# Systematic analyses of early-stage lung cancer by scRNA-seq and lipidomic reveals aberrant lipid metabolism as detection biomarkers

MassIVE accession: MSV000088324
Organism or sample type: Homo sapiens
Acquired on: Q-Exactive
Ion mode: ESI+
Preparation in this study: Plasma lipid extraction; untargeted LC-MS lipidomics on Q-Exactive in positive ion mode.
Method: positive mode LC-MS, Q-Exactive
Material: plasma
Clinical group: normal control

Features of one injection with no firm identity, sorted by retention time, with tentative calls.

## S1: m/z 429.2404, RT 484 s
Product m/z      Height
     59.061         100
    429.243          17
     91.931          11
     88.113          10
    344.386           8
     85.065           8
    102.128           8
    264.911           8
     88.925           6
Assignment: Best ion formula, uncertain: C24H38KO4+. A better scan would help confirm this. Some main peaks are unassigned, so the spectrum may be mixed.

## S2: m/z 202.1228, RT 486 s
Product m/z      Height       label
    202.123         100 precursor
    174.092          42 C11H12NO+
    175.095           4
    173.084           1
    145.089           1
     91.932           1
Assignment: Tentatively 6-ethoxy-2,4-dimethylquinoline, CCOc1ccc2nc(C)cc(C)c2c1 (C13H15NO, [M+H]+). Likely class: Quinolines and derivatives. Estimated probability 0.67.
Chance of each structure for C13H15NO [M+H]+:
6-ethoxy-2,4-dimethylquinoline, CCOc1ccc2nc(C)cc(C)c2c1 0.67
not listed 0.33

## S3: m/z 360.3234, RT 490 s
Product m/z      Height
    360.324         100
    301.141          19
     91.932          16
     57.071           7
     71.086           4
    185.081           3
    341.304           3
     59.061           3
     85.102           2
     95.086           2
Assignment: Composition C22H43NNaO+; not identified further. Another ion of the same compound would help confirm this.

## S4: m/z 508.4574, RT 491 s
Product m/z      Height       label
     89.060         100
    491.431          66 C28H59O6+
    133.087          38
     59.061          22
     57.071          19     C4H9+
     71.086          18    C5H11+
    492.432          18
     91.931          17
     85.102          17    C6H13+
    239.149          16 C10H23O6+
Assignment: Ion C28H62NO6+, likely [M+NH4]+ of C28H58O6; structure open. Likely class: Organooxygen compounds. Estimated probability 0.90.
Chance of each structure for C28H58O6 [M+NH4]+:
2-[2-[2-[2-(2-octadecoxyethoxy)ethoxy]ethoxy]ethoxy]ethanol, CCCCCCCCCCCCCCCCCCOCCOCCOCCOCCOCCO 0.49
not listed 0.51

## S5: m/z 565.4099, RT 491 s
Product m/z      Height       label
    413.326         100 C24H45O5+
    129.055          90   C6H9O3+
     69.034          77    C4H5O+
     83.050          42    C5H7O+
    111.045          42   C6H7O2+
     91.930          32
     57.071          32     C4H9+
    147.065          31  C6H11O4+
     81.034          29    C5H5O+
     59.061          29
Assignment: Ion C33H57O7+, likely [M+H]+ of C33H56O7; structure open. Estimated probability 0.82.

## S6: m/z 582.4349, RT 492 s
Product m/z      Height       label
    129.055         100   C6H9O3+
    413.327          96 C24H45O5+
    431.337          79 C24H47O6+
     69.034          61    C4H5O+
     59.061          49
    111.044          40   C6H7O2+
    147.066          34  C6H11O4+
     71.086          33    C5H11+
     81.034          30    C5H5O+
     83.050          28    C5H7O+
Assignment: Best ion formula, uncertain: C33H60NO7+. Estimated probability 0.50.

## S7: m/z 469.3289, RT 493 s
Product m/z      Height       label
    469.330         100 precursor
     57.071          10     C4H9+
     89.060          10
     85.102           8    C6H13+
     91.934           7
     71.086           7    C5H11+
     88.113           7
     91.928           4
    133.086           4
    147.065           4  C6H11O4+
Assignment: Best ion formula, uncertain: C28H46NaO4+. Another ion of the same compound would help confirm this. Estimated probability 0.80.

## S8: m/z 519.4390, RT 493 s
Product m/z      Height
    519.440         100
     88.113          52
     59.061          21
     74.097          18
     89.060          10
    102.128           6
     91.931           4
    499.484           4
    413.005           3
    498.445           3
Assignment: Best ion formula, uncertain: C31H60NaO4+. Another ion of the same compound would help confirm this.

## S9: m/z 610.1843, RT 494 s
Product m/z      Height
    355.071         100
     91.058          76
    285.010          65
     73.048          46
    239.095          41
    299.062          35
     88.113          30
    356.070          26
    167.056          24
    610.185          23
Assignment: Likely siloxane background ion. Estimated probability 0.95.

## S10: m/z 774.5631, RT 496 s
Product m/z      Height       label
    184.074         100
     86.097          19   C5H12N+
    774.564          14 precursor
    125.000          12  C2H6O4P+
    756.550           4
    104.107           4
    770.456           3
    185.077           3
     73.029           3
     91.934           3
Assignment: Ion C42H81NO9P+, likely [M+H]+ of C42H80NO9P; structure open. Likely class: Glycerophospholipids. Estimated probability 0.85.

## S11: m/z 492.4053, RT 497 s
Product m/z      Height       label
    102.128         100   C6H16N+
     59.061          21
     88.113          10   C5H14N+
     60.081           6   C3H10N+
    103.131           4
    270.243           4
    492.401           2
     91.933           2
    135.973           1
    133.087           1
Assignment: Best ion formula, uncertain: C30H54NO4+. Estimated probability 0.65.

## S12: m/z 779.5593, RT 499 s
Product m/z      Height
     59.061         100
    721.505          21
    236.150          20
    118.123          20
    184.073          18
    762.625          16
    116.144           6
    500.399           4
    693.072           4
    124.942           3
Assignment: By mass alone: 118.123 C6H16NO+, 116.144 C7H18N+, 59.061 C2H7N2+.

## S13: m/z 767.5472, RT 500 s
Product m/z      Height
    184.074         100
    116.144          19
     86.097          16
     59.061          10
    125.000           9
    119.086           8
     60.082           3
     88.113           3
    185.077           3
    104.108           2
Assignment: By mass alone: 119.086 C9H11+, 116.144 C7H18N+, 86.097 C5H12N+, 59.061 C2H7N2+.

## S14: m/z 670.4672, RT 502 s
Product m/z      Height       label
    119.086         100    C9H11+
    385.296          29 C22H41O5+
    239.237          15  C16H31O+
    519.368          13 C31H51O6+
     57.071          12     C4H9+
     95.086          11    C7H11+
     71.086          11    C5H11+
    135.081          10   C9H11O+
     59.061          10
     85.102           9    C6H13+
Assignment: Ion C40H64NO7+, likely [M+NH4]+ of C40H60O7; structure open. Estimated probability 0.81.

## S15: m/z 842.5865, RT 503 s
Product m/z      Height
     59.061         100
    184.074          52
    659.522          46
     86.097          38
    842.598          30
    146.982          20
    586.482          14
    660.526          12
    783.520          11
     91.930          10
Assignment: Mass differences fit C3H9N to 783.520. By mass alone: 86.097 C5H12N+, 59.061 C2H7N2+.

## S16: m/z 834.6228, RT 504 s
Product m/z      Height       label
    184.074         100
     86.097          21   C5H12N+
    125.000          10  C2H6O4P+
    784.585           4
     60.082           4
    613.480           3
    185.077           3
    802.597           3
    146.982           3
    816.614           3
Assignment: Ion C45H89NO10P+, likely [M+H]+ of C45H88NO10P; structure open. Likely class: Glycerophospholipids. Estimated probability 0.80.

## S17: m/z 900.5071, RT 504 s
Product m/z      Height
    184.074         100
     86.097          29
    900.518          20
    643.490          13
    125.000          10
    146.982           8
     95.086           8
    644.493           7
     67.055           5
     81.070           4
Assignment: By mass alone: 95.086 C7H11+, 86.097 C5H12N+.

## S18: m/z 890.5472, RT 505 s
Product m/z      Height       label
    184.074         100
     86.097          20   C5H12N+
    890.551          16 precursor
    125.000          11
    671.522           4
    185.077           3
     71.074           2
     91.930           2
    104.107           2
    831.492           1
Assignment: Best ion formula, uncertain: C47H82NNaO11P+. Another ion of the same compound would help confirm this. Estimated probability 0.61.

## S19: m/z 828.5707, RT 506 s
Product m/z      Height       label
    645.507         100
    828.578          49 precursor
     86.097          46   C5H12N+
    184.073          43
    646.510          31
     59.061          30
    146.982          24 C2H5NaO4P+
    769.498          23 C40H75NaO10P+
     91.931          16
    717.529          11
Assignment: A weak lead: PC 35:1;O2, C43H84NO10P, [M+Na]+. Estimated probability 0.58.

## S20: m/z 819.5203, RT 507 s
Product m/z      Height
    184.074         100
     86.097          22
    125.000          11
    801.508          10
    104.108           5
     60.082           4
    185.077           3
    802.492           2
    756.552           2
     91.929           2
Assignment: By mass alone: 104.108 C5H14NO+, 86.097 C5H12N+.

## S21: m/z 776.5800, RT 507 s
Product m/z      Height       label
    184.074         100
     86.097          16   C5H12N+
    125.000          10  C2H6O4P+
    758.571           9 C42H81NO8P+
     91.933           7
     59.061           5
     60.081           3
    185.078           3
    759.573           2
    776.581           2 precursor
Assignment: Ion C42H83NO9P+, likely [M+H]+ of C42H82NO9P; structure open. Likely class: Glycerophospholipids. Estimated probability 0.84.

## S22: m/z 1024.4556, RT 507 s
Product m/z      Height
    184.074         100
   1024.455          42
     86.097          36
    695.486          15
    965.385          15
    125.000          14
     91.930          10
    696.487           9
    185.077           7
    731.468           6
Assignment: Mass differences fit C3H9N to 965.385. By mass alone: 86.097 C5H12N+.

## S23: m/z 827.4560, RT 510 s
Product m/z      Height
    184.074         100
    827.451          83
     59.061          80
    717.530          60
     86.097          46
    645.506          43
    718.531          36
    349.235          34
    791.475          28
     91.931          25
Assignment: By mass alone: 86.097 C5H12N+, 59.061 C2H7N2+.

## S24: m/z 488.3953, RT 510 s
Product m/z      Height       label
    327.253         100 C19H35O4+
     57.071          52     C4H9+
    127.112          44   C8H15O+
    328.256          17
    109.102          12    C8H13+
     59.061           7
     67.055           6     C5H7+
     73.029           2
    327.213           2
    102.128           2
Assignment: Best ion formula, uncertain: C27H54NO6+.

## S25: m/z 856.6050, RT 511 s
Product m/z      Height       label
    673.538         100
    856.607          57 precursor
     86.097          45   C5H12N+
    184.074          36
    674.542          30
    146.982          22 C2H5NaO4P+
    797.534          20 C42H79NaO10P+
     71.074           8
    798.536           6
     81.071           6     C6H9+
Assignment: Best ion formula, uncertain: C45H88NNaO10P+. Another ion of the same compound would help confirm this. Estimated probability 0.68.

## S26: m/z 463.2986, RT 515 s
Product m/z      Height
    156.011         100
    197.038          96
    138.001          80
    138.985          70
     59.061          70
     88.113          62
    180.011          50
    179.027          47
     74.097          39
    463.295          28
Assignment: By mass alone: 88.113 C5H14N+, 74.097 C4H12N+, 59.061 C2H7N2+. Ranked ion formulas (unconfirmed): C26H43N2O3S+, score 0.32.

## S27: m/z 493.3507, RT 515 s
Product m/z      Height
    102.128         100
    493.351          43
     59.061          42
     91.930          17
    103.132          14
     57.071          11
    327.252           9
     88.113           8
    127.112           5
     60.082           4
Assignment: Composition C27H50NaO6+; not identified further. Some main peaks are unassigned, so the spectrum may be mixed.

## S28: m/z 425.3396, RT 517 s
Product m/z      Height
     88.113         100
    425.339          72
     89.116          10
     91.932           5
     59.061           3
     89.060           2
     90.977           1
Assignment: By mass alone: 88.113 C5H14N+. Ranked ion formulas (unconfirmed): C24H45N2O4+, score 0.09.

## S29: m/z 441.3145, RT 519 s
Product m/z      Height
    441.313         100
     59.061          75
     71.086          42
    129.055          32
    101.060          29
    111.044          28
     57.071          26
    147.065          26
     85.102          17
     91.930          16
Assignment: By mass alone: 85.102 C6H13+, 71.086 C5H11+, 59.061 C2H7N2+, 57.071 C4H9+. Ranked ion formulas (unconfirmed): C24H45N2O3S+, score 0.33.

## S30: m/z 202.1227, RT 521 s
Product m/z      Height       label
    202.123         100 precursor
    174.091          40 C11H12NO+
    175.095           3
    173.083           1
    145.089           1
    102.092           1
Assignment: Tentatively 6-ethoxy-2,4-dimethylquinoline, CCOc1ccc2nc(C)cc(C)c2c1 (C13H15NO, [M+H]+). Estimated probability 0.67.
Chance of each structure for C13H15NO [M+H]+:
6-ethoxy-2,4-dimethylquinoline, CCOc1ccc2nc(C)cc(C)c2c1 0.67
not listed 0.33
